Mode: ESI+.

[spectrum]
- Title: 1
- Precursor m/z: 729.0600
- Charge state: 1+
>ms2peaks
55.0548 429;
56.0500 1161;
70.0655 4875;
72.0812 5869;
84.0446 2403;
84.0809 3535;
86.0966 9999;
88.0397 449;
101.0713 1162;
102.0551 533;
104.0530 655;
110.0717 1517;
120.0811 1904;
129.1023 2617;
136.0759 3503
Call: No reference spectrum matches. Formula: undetermined. Fragments with one fitting formula: 136.0759 C8H10NO+, 129.1023 C6H13N2O+, 120.0811 C8H10N+, 102.0551 C4H8NO2+, 101.0713 C4H9N2O+, 86.0966 C5H12N+, 84.0809 C5H10N+, 84.0446 C4H6NO+, 72.0812 C4H10N+, 70.0655 C4H8N+, 56.0500 C3H6N+. Retention 5.0 min.

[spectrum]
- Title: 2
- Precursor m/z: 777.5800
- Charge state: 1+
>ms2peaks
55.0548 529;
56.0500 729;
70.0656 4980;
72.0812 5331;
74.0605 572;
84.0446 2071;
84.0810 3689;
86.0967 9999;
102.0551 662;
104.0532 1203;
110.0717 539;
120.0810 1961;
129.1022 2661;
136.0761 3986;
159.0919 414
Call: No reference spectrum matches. Formula: undetermined. Fragments with one fitting formula: 136.0761 C8H10NO+, 120.0810 C8H10N+, 110.0717 C5H8N3+, 102.0551 C4H8NO2+, 86.0967 C5H12N+, 84.0810 C5H10N+, 84.0446 C4H6NO+, 74.0605 C3H8NO+, 72.0812 C4H10N+, 70.0656 C4H8N+, 56.0500 C3H6N+, 55.0548 C4H7+. Retention 5.0 min.

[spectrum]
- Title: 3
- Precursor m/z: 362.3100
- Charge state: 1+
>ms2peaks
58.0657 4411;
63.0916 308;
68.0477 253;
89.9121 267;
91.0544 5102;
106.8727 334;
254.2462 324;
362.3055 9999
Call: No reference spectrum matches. Formula: undetermined. Fragments with one fitting formula: 91.0544 C7H7+, 58.0657 C3H8N+. Retention 5.0 min.

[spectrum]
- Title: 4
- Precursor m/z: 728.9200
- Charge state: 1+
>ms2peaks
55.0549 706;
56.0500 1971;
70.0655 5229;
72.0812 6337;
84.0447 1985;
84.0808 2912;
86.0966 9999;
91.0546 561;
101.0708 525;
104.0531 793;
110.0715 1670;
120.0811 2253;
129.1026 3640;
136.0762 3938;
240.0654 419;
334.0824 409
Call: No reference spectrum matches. Formula: undetermined. Fragments with one fitting formula: 136.0762 C8H10NO+, 129.1026 C6H13N2O+, 120.0811 C8H10N+, 110.0715 C5H8N3+, 101.0708 C4H9N2O+, 91.0546 C7H7+, 86.0966 C5H12N+, 84.0808 C5H10N+, 84.0447 C4H6NO+, 72.0812 C4H10N+, 70.0655 C4H8N+, 56.0500 C3H6N+, 55.0549 C4H7+. Retention 5.0 min.

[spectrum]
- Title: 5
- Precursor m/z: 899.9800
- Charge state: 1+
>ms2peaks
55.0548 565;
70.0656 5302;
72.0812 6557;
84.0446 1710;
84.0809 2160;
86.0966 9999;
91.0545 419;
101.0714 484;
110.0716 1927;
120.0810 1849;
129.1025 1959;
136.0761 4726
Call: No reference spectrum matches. Formula: undetermined. Fragments with one fitting formula: 136.0761 C8H10NO+, 129.1025 C6H13N2O+, 120.0810 C8H10N+, 110.0716 C5H8N3+, 86.0966 C5H12N+, 84.0809 C5H10N+, 84.0446 C4H6NO+, 72.0812 C4H10N+, 70.0656 C4H8N+, 55.0548 C4H7+. Retention 5.2 min.

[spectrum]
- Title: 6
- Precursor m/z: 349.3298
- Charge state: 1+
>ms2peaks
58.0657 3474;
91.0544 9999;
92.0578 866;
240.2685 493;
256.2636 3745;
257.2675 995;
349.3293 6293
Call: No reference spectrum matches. Formula: undetermined. Fragments with one fitting formula: 91.0544 C7H7+, 58.0657 C3H8N+. Retention 5.2 min.

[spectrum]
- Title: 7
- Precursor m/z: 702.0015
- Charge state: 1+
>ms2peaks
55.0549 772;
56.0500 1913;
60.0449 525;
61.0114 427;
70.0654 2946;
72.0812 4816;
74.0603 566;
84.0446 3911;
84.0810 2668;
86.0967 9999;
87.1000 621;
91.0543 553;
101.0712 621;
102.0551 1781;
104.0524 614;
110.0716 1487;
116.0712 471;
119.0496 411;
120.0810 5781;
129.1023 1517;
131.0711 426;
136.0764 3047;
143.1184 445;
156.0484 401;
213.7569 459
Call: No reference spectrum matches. Formula: undetermined. Fragments with one fitting formula: 136.0764 C8H10NO+, 129.1023 C6H13N2O+, 120.0810 C8H10N+, 110.0716 C5H8N3+, 102.0551 C4H8NO2+, 101.0712 C4H9N2O+, 91.0543 C7H7+, 86.0967 C5H12N+, 84.0810 C5H10N+, 84.0446 C4H6NO+, 74.0603 C3H8NO+, 72.0812 C4H10N+, 70.0654 C4H8N+, 60.0449 C2H6NO+, 56.0500 C3H6N+, 55.0549 C4H7+. Retention 5.2 min.

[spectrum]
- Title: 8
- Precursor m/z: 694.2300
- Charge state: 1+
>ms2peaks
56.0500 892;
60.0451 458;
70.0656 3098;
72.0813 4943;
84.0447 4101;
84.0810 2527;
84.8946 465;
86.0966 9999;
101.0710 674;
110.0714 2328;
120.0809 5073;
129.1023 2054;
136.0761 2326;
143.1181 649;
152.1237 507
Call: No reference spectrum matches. Formula candidates: C27H40N3O18+, score 0.22. Fragments with one fitting formula: 143.1181 C7H15N2O+, 136.0761 C8H10NO+, 129.1023 C6H13N2O+, 120.0809 C8H10N+, 110.0714 C5H8N3+, 101.0710 C4H9N2O+, 86.0966 C5H12N+, 84.0810 C5H10N+, 84.0447 C4H6NO+, 72.0813 C4H10N+, 70.0656 C4H8N+, 56.0500 C3H6N+. Retention 5.3 min.

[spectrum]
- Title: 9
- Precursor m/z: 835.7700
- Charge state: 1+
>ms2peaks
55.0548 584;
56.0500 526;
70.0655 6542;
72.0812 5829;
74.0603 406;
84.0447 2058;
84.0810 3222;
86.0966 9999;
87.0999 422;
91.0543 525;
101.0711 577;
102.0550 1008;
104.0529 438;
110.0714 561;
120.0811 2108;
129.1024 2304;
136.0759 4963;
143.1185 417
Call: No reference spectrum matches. Formula: undetermined. Fragments with one fitting formula: 136.0759 C8H10NO+, 129.1024 C6H13N2O+, 120.0811 C8H10N+, 110.0714 C5H8N3+, 102.0550 C4H8NO2+, 101.0711 C4H9N2O+, 91.0543 C7H7+, 86.0966 C5H12N+, 84.0810 C5H10N+, 84.0447 C4H6NO+, 72.0812 C4H10N+, 70.0655 C4H8N+, 56.0500 C3H6N+, 55.0548 C4H7+. Retention 5.3 min.

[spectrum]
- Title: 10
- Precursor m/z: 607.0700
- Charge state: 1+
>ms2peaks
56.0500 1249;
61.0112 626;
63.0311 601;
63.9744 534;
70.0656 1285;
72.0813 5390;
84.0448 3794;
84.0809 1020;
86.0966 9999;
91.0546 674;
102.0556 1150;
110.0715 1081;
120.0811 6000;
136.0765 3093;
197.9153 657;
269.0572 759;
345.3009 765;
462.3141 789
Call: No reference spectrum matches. Formula: undetermined. Fragments with one fitting formula: 136.0765 C8H10NO+, 120.0811 C8H10N+, 110.0715 C5H8N3+, 102.0556 C4H8NO2+, 91.0546 C7H7+, 86.0966 C5H12N+, 84.0809 C5H10N+, 84.0448 C4H6NO+, 72.0813 C4H10N+, 70.0656 C4H8N+, 56.0500 C3H6N+. Retention 5.3 min.

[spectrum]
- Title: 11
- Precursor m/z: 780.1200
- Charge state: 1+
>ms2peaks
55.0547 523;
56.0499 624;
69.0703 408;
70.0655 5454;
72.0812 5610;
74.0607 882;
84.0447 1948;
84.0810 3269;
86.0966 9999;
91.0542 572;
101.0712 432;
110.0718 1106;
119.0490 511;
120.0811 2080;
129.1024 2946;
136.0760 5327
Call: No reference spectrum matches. Formula: undetermined. Fragments with one fitting formula: 136.0760 C8H10NO+, 129.1024 C6H13N2O+, 120.0811 C8H10N+, 91.0542 C7H7+, 86.0966 C5H12N+, 84.0810 C5H10N+, 84.0447 C4H6NO+, 74.0607 C3H8NO+, 72.0812 C4H10N+, 70.0655 C4H8N+, 56.0499 C3H6N+, 55.0547 C4H7+. Retention 5.4 min.

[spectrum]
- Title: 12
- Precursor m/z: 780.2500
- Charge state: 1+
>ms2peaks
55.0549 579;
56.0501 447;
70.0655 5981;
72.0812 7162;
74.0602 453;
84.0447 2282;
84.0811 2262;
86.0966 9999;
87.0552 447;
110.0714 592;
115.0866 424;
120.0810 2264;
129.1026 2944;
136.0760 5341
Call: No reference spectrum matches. Formula: undetermined. Fragments with one fitting formula: 136.0760 C8H10NO+, 129.1026 C6H13N2O+, 120.0810 C8H10N+, 110.0714 C5H8N3+, 86.0966 C5H12N+, 84.0811 C5H10N+, 84.0447 C4H6NO+, 72.0812 C4H10N+, 70.0655 C4H8N+, 55.0549 C4H7+. Retention 5.6 min.

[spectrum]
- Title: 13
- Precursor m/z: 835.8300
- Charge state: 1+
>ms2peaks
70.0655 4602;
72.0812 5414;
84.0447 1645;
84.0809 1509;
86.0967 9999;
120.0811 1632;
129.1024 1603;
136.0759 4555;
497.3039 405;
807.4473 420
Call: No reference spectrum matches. Formula: undetermined. Fragments with one fitting formula: 136.0759 C8H10NO+, 129.1024 C6H13N2O+, 120.0811 C8H10N+, 86.0967 C5H12N+, 84.0809 C5H10N+, 84.0447 C4H6NO+, 72.0812 C4H10N+, 70.0655 C4H8N+. Retention 5.6 min.

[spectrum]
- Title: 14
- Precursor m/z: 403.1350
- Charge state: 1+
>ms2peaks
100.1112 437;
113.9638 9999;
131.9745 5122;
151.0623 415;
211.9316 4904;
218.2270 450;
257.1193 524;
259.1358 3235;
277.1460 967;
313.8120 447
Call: Likely iron adduct ion: FeC16H31N2O4S+. Estimated probability 0.83. Retention 5.9 min.

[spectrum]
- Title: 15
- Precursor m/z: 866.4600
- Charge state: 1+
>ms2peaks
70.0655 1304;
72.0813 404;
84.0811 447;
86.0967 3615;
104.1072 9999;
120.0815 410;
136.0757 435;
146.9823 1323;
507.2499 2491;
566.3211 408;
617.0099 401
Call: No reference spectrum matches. Formula: undetermined. Fragments with one fitting formula: 104.1072 C5H14NO+, 86.0967 C5H12N+, 70.0655 C4H8N+. Retention 6.1 min.

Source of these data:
Organism or sample type: Mus musculus
Acquired on: Q Exactive
Preparation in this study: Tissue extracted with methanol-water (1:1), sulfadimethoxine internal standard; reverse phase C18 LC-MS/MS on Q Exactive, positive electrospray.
Material: caecum
Extract: methanol-water (1:1)
Method: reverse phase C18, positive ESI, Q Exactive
Title: ABX 3D Mouse Plates 1-16
Tags: 3DMouse
Repository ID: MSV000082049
